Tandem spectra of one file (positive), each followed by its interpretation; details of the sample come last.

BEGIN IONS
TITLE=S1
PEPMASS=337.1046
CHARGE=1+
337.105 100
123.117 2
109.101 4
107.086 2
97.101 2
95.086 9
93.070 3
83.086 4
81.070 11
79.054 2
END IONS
C18H18NaO5+; most likely C18H18O5 as [M+Na]+. No structure assigned. It comes off at 298 s.
Fragment ions: m/z 337.105 C18H18NaO5+ (precursor); m/z 109.101 C8H13+; m/z 107.086 C8H11+; m/z 97.101 C7H13+; m/z 95.086 C7H11+; m/z 93.070 C7H9+; m/z 83.086 C6H11+; m/z 81.070 C6H9+; m/z 79.054 C6H7+

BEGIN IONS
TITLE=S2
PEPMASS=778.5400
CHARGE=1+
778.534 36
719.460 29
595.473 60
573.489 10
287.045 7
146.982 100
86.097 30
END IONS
Tentative composition C42H78NNaO8P+. It comes off at 325 s.
Fragment ions: m/z 778.534 C42H78NNaO8P+ (precursor); m/z 719.460 C39H69NaO8P+ (C3H9N lost); m/z 573.489 C37H65O4+; m/z 146.982 C2H5NaO4P+; m/z 86.097 C5H12N+

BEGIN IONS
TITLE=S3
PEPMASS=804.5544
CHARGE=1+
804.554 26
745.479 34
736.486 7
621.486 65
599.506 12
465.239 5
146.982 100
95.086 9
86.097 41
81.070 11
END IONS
Tentatively the lipid PC 36:4 (C44H80NO8P, [M+Na]+). It comes off at 334 s.
Fragment ions: m/z 804.554 C44H80NNaO8P+ (precursor); m/z 745.479 C41H71NaO8P+ (C3H9N lost); m/z 736.486 C39H72NNaO8P+ (C5H8 lost); m/z 599.506 C39H67O4+; m/z 146.982 C2H5NaO4P+; m/z 95.086 C7H11+; m/z 86.097 C5H12N+; m/z 81.070 C6H9+

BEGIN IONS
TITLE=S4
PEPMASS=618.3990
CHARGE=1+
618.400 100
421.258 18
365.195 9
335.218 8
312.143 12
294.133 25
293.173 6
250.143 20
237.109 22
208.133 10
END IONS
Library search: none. Candidate ion formulas, none certain: C33H57NNaO8+ (score 0.40, explains 77%). It comes off at 347 s.

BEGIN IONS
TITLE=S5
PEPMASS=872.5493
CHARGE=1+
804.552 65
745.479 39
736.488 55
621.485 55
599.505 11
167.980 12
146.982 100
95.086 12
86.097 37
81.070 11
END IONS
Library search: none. Formula: undetermined. Small ions: 95.086 C7H11+, 86.097 C5H12N+, 81.070 C6H9+. It comes off at 461 s.

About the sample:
Species: Bacillus subtilis
Instrument: Q Exactive
Run details: medium: LB
Title: Bacilus subtilis fungus interaction II
MassIVE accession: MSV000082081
